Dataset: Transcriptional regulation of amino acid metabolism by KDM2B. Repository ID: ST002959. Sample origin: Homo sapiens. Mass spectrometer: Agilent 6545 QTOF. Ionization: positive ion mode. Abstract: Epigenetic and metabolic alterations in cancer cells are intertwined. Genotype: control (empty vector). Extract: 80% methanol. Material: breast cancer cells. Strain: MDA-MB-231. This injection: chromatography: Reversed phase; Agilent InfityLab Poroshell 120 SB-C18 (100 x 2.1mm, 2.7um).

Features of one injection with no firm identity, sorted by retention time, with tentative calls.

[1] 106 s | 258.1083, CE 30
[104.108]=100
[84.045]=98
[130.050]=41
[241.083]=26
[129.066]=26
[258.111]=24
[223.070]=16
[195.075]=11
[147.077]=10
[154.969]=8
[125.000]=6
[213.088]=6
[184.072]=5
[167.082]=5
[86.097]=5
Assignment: Ion formula probably C8H21NO6P+.
Peak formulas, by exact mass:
258.111: precursor
130.050: C5H8NO3+ (loss of C3H13O3P)
125.000: C2H6O4P+ (loss of C6H15NO2)
104.108: C5H14NO+ (loss of C3H7O5P)
86.097: C5H12N+ (loss of C3H9O6P)
84.045: C4H6NO+ (loss of C4H15O5P)

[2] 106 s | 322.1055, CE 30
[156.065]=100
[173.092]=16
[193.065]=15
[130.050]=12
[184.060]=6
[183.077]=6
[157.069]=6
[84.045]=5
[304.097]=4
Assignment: Ion C11H20N3O6S+, likely [M+H]+ of C11H19N3O6S; structure open.

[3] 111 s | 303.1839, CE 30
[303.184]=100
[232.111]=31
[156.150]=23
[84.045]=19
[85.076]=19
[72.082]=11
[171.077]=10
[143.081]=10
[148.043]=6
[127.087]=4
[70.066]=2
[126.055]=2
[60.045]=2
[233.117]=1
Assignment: Fragments with one fitting formula: 156.150 C8H18N3+, 143.081 C6H11N2O2+, 127.087 C6H11N2O+, 85.076 C4H9N2+, 84.045 C4H6NO+, 70.066 C4H8N+, 60.045 C2H6NO+. Commonly read as 84.045 (glutamate or glutamine fragment), though other structures fit.

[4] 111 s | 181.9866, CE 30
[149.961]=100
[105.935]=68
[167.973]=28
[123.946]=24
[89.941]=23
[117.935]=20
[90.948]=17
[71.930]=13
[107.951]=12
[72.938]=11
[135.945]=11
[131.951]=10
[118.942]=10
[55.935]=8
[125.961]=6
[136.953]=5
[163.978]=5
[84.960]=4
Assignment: Likely inorganic or metal-containing ion.

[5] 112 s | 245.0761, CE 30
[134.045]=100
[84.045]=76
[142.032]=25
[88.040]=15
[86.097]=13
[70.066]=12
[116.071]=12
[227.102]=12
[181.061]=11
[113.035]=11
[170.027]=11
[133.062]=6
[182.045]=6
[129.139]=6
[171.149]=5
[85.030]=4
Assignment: [M+H]+ of C9H12N2O6; a weak lead is PyroGlu-Asp, O=C(O)CC(NC(=O)C1CCC(=O)N1)C(=O)O or something close to it.
Possible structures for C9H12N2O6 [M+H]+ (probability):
PyroGlu-Asp, O=C(O)CC(NC(=O)C1CCC(=O)N1)C(=O)O (0.41)
none of these (0.59)
Peak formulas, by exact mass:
182.045: C8H8NO4+ (loss of CH5NO2)
181.061: C8H9N2O3+ (loss of CH2O2 + H2O)
134.045: C4H8NO4+ (loss of C5H5NO2)
133.062: C4H9N2O3+ (loss of C5H4O3)
116.071: C5H10NO2+ (loss of C4H3NO4)
113.035: C4H5N2O2+ (loss of C5H8O4)
88.040: C3H6NO2+ (loss of C6H7NO4)
85.030: C4H5O2+ (loss of C5H8N2O4)
84.045: C4H6NO+ (loss of C5H7NO5)
70.066: C4H8N+ (loss of C5H5NO6)

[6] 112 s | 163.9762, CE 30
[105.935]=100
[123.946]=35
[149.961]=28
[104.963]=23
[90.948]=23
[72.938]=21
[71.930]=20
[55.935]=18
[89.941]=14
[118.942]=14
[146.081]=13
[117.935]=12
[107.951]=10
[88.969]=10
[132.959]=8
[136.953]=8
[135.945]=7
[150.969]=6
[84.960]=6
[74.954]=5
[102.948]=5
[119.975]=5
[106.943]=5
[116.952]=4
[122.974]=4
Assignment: Likely inorganic or metal-containing ion.

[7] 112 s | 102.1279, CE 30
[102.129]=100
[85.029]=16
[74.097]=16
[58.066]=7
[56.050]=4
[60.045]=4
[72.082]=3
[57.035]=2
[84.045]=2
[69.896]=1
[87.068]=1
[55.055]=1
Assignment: Ion C6H16N+, likely [M+H]+ of C6H15N; structure open.

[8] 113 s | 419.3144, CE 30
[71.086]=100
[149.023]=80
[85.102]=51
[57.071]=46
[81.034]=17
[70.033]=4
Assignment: Ion C26H43O4+, likely [M+H]+ of C26H42O4; structure open. The call may need more than this one scan.
Peak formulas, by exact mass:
149.023: C8H5O3+
85.102: C6H13+
81.034: C5H5O+
71.086: C5H11+
57.071: C4H9+

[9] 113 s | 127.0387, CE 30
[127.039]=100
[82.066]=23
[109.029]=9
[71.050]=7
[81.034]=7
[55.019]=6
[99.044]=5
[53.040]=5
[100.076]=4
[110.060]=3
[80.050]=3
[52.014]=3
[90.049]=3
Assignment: Ion formula C6H7O3+; adduct and structure open.

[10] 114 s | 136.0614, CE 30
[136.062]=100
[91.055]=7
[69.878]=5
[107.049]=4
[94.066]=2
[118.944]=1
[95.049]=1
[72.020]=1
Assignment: Ion formula C5H6N5+; adduct and structure open. A better scan would help confirm this.

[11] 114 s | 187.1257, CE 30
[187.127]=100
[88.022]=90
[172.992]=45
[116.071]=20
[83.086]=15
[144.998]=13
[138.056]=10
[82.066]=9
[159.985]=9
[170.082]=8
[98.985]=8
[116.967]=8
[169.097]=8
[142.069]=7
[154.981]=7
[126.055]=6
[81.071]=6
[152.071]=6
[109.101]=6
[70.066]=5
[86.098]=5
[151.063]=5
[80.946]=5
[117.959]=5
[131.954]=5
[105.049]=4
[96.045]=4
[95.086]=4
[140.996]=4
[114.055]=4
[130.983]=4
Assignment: Ion formula probably C9H19N2S+.
Possible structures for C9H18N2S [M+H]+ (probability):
3-cyclohexyl-1,1-dimethylthiourea, CN(C)C(=S)NC1CCCCC1 (0.35)
none of these (0.65)
Peak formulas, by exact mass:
187.127: precursor
142.069: C7H12NS+ (loss of C2H7N)
109.101: C8H13+ (loss of CH6N2S)
105.049: C3H9N2S+ (loss of C6H10)
95.086: C7H11+ (loss of C2H8N2S)
88.022: C3H6NS+ (loss of C6H13N)
83.086: C6H11+ (loss of C3H8N2S)
82.066: C5H8N+ (loss of C4H11NS)
81.071: C6H9+ (loss of C3H10N2S)
70.066: C4H8N+ (loss of C5H11NS)

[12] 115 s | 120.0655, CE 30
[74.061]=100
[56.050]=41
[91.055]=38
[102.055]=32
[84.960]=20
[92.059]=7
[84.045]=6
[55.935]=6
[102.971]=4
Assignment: Likely threonine, CC(O)C(N)C(=O)O (C4H9NO3, [M+H]+). Class: Carboxylic acids and derivatives.
Possible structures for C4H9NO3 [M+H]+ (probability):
threonine, CC(O)C(N)C(=O)O (0.79)
Homoserine, NC(CCO)C(=O)O (0.04)
none of these (0.17)
Peak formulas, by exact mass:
102.055: C4H8NO2+ (loss of H2O)
84.045: C4H6NO+ (loss of 2 H2O)
74.061: C3H8NO+ (loss of CH2O2)
56.050: C3H6N+ (loss of CH2O2 + H2O)

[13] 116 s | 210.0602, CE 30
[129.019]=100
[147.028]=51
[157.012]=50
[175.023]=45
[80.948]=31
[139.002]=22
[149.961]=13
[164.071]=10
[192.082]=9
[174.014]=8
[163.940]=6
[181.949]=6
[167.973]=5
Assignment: [M+NH4]+ of C6H8O7; best candidate, uncertain: Citric acid, O=C(O)CC(O)(CC(=O)O)C(=O)O. A better scan would help confirm this.
Possible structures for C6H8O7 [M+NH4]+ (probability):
Citric acid, O=C(O)CC(O)(CC(=O)O)C(=O)O (0.60)
2-(dioxiran-3-ylmethyl)-2-hydroxybutanedioic acid, O=C(O)CC(O)(CC1OO1)C(=O)O (0.07)
1-hydroxypropane-1,1,3-tricarboxylic acid, O=C(O)CCC(O)(C(=O)O)C(=O)O (0.04)
2-[(3R)-3,5,5-trihydroxy-2-oxooxolan-3-yl]acetic acid, O=C(O)CC1(O)CC(O)(O)OC1=O (0.03)
none of these (0.26)
Peak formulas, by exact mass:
175.023: C6H7O6+ (loss of H2O + NH3)
129.019: C5H5O4+ (loss of CH7NO3)

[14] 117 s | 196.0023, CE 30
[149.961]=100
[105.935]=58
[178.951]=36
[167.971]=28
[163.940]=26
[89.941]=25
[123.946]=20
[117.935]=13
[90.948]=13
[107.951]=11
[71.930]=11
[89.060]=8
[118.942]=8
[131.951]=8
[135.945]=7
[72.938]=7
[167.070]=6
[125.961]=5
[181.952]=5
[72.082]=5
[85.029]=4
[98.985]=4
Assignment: Likely inorganic or metal-containing ion.

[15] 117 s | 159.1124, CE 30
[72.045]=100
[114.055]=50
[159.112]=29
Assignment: [M+H]+ of C7H14N2O2; a weak lead is N,N-dimethylmorpholine-4-carboxamide, CN(C)C(=O)N1CCOCC1 or something close to it.
Possible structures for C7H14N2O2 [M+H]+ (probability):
N,N-dimethylmorpholine-4-carboxamide, CN(C)C(=O)N1CCOCC1 (0.40)
none of these (0.60)
Peak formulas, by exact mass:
159.112: precursor
114.055: C5H8NO2+ (loss of C2H7N)
72.045: C3H6NO+ (loss of C4H9NO)
